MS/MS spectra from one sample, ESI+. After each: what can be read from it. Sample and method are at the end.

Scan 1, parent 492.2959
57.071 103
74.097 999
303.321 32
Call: Fragments with one fitting formula: 74.097 C4H12N+. Formula candidates: C27H42NO7+ (45% of fragment height). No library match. RT = 6.6 min

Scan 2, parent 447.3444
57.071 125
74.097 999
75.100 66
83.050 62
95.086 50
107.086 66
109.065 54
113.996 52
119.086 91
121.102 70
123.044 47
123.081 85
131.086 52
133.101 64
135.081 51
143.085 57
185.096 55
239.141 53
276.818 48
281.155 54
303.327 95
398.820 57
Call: Fragments with one fitting formula: 135.081 C9H11O+, 131.086 C10H11+, 123.081 C8H11O+, 121.102 C9H13+, 119.086 C9H11+, 109.065 C7H9O+, 107.086 C8H11+, 83.050 C5H7O+, 74.097 C4H12N+, 57.071 C4H9+. No formula scored well. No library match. RT = 6.7 min

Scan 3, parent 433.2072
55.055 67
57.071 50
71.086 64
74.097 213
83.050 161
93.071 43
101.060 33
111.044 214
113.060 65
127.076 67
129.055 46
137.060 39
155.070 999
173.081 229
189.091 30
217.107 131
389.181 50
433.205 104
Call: Ion formula probably C20H33O10+. Likely class: Carboxylic acids and derivatives. RT = 6.8 min.
Fragment ions: 55.055: C4H7+; 57.071: C4H9+; 71.086: C5H11+; 83.050: C5H7O+; 93.071: C7H9+; 111.044: C6H7O2+; 113.060: C6H9O2+; 127.076: C7H11O2+; 129.055: C6H9O3+; 155.070: C8H11O3+; 173.081: C8H13O4+; 217.107: C10H17O5+; 389.181: C18H29O9+; 433.205: precursor
Chance of each structure: 0.50 1,4,7,14,17,20-hexaoxacyclohexacosane-8,13,21,26-tetrone, O=C1CCCCC(=O)OCCOCCOC(=O)CCCCC(=O)OCCOCCO1 as [M+H]+; 0.04 Lactone G (AA-DEG), O=C1CCCCC(=O)OCCOCCO1 as [2M+H]+; 0.46 not listed

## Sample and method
Source given for the study: environmental samples
MS platform: Q Exactive HF
Study design: Dissolved organic matter extracted from seawater by PPL solid-phase extraction was profiled by untargeted LC-MS/MS in positive mode. Samples include ocean casts and shipboard incubation experiments (E1-E3) with time zero and final or later time points.
Preparation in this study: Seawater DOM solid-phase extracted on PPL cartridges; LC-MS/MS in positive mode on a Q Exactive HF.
Setting: ocean cast 12
Method: LC-MS/MS positive mode, Q Exactive HF
Material: seawater dissolved organic matter
Extract: PPL solid-phase extraction
Project: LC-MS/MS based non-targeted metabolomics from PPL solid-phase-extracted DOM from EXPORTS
